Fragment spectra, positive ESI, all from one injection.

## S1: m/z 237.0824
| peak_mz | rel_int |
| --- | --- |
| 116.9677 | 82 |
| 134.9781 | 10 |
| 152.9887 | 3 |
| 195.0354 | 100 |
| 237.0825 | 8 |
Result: Likely calcium adduct ion: CaC8H21O3S+. RT 2763 s.

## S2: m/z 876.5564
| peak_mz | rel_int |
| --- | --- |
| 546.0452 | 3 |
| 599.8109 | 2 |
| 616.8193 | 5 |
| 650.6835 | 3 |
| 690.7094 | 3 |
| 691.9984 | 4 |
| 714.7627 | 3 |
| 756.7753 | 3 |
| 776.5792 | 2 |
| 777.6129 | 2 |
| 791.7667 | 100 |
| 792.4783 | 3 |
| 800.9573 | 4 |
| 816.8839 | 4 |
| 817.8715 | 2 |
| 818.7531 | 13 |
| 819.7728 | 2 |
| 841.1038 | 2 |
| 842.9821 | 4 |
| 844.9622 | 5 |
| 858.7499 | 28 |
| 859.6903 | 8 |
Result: Tentative composition C45H83NO13P+. Some main peaks are unassigned, so the spectrum may be mixed. RT 2765 s.

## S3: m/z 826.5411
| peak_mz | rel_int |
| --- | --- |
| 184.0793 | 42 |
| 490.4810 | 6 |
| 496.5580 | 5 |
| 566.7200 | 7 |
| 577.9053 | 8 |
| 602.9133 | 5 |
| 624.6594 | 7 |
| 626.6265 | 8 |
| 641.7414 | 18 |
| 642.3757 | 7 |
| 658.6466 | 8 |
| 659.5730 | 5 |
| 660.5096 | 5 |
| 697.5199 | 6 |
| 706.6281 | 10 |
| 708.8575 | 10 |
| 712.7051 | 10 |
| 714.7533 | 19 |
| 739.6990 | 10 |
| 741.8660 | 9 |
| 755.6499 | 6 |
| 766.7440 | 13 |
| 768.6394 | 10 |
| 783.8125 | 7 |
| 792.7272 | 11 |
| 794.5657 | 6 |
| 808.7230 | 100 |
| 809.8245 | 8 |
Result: Tentative composition C41H81NO13P+. Some main peaks are unassigned, so the spectrum may be mixed. RT 2769 s.

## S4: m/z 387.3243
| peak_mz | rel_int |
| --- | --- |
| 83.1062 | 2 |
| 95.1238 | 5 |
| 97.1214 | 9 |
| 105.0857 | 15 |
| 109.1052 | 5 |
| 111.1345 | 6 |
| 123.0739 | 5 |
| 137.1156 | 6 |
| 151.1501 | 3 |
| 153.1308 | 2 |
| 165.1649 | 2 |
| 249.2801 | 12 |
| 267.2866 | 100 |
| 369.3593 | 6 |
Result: Composition C26H43O2+; not identified further. This scan alone may not settle the call. Some main peaks are unassigned, so the spectrum may be mixed. RT 2770 s.

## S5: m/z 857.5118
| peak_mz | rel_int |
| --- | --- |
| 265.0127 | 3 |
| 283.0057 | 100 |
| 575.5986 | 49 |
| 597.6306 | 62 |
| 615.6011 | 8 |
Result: Tentative composition C43H79NaO13P+. Some main peaks are unassigned, so the spectrum may be mixed. RT 2775 s.

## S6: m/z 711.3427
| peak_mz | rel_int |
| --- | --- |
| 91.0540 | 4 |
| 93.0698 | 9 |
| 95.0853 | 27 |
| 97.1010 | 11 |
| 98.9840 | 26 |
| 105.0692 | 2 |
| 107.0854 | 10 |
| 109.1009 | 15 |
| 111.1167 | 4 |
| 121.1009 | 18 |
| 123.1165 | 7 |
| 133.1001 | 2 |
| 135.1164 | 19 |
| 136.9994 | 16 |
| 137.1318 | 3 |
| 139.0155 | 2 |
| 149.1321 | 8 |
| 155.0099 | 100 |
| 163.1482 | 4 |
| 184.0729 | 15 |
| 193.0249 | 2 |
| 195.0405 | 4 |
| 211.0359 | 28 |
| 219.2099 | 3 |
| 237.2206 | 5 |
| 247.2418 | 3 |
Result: Low-mass fragments fit 149.1321 C11H17+, 135.1164 C10H15+, 123.1165 C9H15+, 121.1009 C9H13+, 109.1009 C8H13+, 107.0854 C8H11+, 97.1010 C7H13+, 95.0853 C7H11+, 93.0698 C7H9+. No confident formula. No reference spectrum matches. RT 2776 s.

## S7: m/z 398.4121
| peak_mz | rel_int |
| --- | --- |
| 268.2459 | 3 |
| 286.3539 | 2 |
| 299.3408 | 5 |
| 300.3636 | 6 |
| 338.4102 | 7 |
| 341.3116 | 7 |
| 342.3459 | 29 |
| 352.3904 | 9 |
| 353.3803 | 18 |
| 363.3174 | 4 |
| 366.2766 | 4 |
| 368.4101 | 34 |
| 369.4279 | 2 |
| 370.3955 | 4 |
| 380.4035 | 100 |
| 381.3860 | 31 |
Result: Precursor loses NH3 to 381.3860, H2O to 380.4035. No confident formula. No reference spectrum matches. RT 2792 s.

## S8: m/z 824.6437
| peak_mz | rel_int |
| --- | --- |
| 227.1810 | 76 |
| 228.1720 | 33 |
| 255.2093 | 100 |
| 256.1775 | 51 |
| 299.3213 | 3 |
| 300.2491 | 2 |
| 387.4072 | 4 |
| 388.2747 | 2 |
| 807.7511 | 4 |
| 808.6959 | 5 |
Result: C44H90NO12+; most likely C44H86O12 as [M+NH4]+. No structure assigned. This scan alone may not settle the call. RT 2793 s.
Peaks: 255.2093: C19H27+
Possible structures for C44H86O12 [M+NH4]+ (probability): CCCCCCCCCCCCCC(=O)OCCOCCOCCOCCOCCOCCOCCOCCOCCOC(=O)CCCCCCCCCCC (in silico) (0.15); none of these (0.85)

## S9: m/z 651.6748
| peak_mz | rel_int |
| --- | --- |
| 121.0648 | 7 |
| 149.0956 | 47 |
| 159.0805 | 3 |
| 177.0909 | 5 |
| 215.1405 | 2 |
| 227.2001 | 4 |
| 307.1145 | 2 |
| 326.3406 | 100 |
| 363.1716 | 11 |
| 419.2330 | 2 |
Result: Tentative composition C42H87N2O2+. RT 2795 s.
Peaks: 326.3406: C21H44NO+; 149.0956: C10H13O+; 121.0648: C8H9O+

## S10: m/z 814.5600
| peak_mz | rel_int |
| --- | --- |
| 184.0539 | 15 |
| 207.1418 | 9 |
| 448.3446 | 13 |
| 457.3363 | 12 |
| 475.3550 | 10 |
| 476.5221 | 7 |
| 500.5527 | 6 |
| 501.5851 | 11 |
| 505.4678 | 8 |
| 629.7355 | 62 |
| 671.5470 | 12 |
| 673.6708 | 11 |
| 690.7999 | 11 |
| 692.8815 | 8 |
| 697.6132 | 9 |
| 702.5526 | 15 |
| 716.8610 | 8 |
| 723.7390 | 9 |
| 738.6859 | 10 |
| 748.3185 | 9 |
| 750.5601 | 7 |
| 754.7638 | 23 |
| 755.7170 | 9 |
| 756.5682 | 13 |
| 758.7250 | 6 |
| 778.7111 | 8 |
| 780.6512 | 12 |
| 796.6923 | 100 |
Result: Tentative composition C44H81NO10P+. This ion alone may not settle the call. Some main peaks are unassigned, so the spectrum may be mixed. RT 2804 s.

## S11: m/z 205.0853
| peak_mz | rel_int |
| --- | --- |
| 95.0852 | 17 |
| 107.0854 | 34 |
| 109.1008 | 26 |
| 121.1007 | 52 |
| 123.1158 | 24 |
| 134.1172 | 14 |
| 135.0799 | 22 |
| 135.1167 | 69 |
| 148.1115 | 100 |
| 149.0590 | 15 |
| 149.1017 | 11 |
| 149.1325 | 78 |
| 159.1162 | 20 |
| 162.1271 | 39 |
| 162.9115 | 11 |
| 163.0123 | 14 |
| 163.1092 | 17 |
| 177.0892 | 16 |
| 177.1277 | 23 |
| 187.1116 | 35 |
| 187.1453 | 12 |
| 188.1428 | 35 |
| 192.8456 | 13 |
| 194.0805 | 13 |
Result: Tentative composition C12H13O3+. The call may need more than this one scan. RT 2818 s.

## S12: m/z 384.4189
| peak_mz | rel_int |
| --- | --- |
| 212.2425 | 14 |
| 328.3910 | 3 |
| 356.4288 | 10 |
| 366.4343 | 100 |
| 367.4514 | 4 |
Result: Tentative composition C25H54NO+. This scan alone may not settle the call. Some main peaks are unassigned, so the spectrum may be mixed. RT 2823 s.

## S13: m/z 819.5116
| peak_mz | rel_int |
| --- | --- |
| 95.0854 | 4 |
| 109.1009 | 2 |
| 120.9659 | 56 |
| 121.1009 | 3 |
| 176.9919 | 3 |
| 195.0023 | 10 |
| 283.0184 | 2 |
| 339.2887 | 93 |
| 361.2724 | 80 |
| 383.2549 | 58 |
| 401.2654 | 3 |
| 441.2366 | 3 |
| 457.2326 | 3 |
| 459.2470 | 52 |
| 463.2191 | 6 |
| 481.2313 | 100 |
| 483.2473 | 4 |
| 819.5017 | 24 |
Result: C44H77NaO10P+; most likely C44H77O10P as [M+Na]+. No structure assigned. RT 2824 s.
Peaks: 463.2191: C23H37NaO6P+; 339.2887: C21H39O3+; 195.0023: C3H9NaO6P+

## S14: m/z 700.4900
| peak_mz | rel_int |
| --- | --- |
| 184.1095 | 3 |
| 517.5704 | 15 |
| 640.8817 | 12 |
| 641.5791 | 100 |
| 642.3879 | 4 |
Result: Composition C36H72NNaO8P+; not identified further. This scan alone may not settle the call. Some main peaks are unassigned, so the spectrum may be mixed. RT 2826 s.

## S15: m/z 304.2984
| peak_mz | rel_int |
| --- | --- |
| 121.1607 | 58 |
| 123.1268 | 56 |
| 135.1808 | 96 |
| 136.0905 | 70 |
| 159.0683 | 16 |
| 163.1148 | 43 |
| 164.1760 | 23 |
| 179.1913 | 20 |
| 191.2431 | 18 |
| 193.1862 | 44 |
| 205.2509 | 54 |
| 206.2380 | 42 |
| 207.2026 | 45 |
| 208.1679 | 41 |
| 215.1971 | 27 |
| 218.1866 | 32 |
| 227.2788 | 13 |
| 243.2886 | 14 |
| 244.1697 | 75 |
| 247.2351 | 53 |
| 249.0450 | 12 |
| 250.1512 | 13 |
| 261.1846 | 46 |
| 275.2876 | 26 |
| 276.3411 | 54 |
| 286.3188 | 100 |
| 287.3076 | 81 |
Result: Tentative composition C21H38N+. Some main peaks are unassigned, so the spectrum may be mixed. RT 2827 s.

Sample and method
Organism or sample type: Homo sapiens
Mass spectrometer: LTQ Orbitrap Velos
Time: 48 h
Method: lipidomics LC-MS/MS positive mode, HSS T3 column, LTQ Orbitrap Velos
Treatment: mock infection
Material: primary human airway epithelial cells
Dataset: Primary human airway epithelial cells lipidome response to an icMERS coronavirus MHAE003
